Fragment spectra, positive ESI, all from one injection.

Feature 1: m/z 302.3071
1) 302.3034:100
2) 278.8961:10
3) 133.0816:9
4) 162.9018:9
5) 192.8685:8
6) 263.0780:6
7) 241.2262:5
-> Ion formula probably C18H40NO2+. This scan alone may not settle the call. Elutes at 4.5 min.

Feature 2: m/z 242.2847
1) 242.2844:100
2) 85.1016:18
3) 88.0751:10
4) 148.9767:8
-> The ion is C16H36N+. Elutes at 5.3 min.

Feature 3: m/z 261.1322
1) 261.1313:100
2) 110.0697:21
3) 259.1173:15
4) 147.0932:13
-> Ion formula probably C11H18N4NaO2+. Elutes at 5.3 min.

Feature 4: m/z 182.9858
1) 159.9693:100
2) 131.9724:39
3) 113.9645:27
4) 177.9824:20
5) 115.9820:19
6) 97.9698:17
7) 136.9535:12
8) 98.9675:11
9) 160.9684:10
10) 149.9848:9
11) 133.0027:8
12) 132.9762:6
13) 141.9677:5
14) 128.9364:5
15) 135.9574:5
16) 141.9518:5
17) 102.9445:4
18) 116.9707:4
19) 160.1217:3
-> Reads as inorganic or metal-containing ion. Estimated probability 0.80. Elutes at 2.2 min.

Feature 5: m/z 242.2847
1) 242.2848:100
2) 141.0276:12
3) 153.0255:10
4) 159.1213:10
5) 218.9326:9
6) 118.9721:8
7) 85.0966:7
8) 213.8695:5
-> Ion formula probably C16H36N+. Elutes at 4.9 min.

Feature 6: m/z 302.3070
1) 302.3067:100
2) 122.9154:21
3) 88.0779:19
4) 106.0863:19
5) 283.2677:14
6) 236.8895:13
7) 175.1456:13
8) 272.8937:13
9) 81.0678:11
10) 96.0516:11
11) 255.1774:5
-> Ion formula probably C18H40NO2+. This scan alone may not settle the call. Elutes at 4.6 min.

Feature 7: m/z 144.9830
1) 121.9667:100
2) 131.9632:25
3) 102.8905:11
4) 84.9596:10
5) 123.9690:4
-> Ion formula probably C5H2N2NaS+. This scan alone may not settle the call. Some main peaks are unassigned, so the spectrum may be mixed. Elutes at 3.2 min.

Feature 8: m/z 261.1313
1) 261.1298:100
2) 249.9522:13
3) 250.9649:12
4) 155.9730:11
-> The ion is C10H22NaO6+. This ion alone may not settle the call. Elutes at 2.1 min.

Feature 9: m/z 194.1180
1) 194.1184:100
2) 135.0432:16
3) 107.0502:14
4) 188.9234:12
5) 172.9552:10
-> Ion formula probably C11H16NO2+. This scan alone may not settle the call. Elutes at 3.1 min.

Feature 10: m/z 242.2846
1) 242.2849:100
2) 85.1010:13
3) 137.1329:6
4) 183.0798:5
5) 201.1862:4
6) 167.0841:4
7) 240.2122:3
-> The ion is C16H36N+. Elutes at 6.3 min.

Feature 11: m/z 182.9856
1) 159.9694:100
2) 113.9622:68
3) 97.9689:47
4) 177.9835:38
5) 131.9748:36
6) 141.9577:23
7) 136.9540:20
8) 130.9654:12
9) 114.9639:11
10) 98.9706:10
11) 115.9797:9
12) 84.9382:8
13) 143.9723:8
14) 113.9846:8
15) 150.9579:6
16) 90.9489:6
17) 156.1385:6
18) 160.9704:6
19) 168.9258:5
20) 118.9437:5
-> Reads as inorganic or metal-containing ion. Estimated probability 0.80. Elutes at 2.2 min.

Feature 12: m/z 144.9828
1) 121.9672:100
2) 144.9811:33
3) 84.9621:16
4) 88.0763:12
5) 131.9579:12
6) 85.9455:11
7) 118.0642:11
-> Reads as iron adduct ion (FeC3H7NO2+). Estimated probability 0.97. Elutes at 2.9 min.

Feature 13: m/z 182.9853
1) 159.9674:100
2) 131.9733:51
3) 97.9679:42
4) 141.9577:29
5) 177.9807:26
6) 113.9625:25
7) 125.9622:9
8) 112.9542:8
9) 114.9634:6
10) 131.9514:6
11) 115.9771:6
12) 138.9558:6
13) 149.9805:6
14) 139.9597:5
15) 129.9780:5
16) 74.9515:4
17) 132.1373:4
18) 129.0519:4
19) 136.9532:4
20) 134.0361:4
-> Reads as inorganic or metal-containing ion. Estimated probability 0.80. Elutes at 2.2 min.

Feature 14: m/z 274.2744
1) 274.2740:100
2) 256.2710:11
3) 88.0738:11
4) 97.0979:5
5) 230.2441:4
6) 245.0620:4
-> The ion is C16H36NO2+. Elutes at 3.9 min.

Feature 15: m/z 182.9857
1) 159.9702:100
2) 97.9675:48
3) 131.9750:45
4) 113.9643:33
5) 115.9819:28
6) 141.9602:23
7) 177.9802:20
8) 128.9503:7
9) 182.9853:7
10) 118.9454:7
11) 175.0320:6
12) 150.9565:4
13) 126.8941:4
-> Reads as inorganic or metal-containing ion. Estimated probability 0.80. Elutes at 2.2 min.

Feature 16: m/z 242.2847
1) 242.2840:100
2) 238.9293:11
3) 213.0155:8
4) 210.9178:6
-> The ion is C16H36N+. Elutes at 5.0 min.

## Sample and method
Mass spectrometer: maXis
Sample: run type: blank
Title: AMG 500 09202016
Tags: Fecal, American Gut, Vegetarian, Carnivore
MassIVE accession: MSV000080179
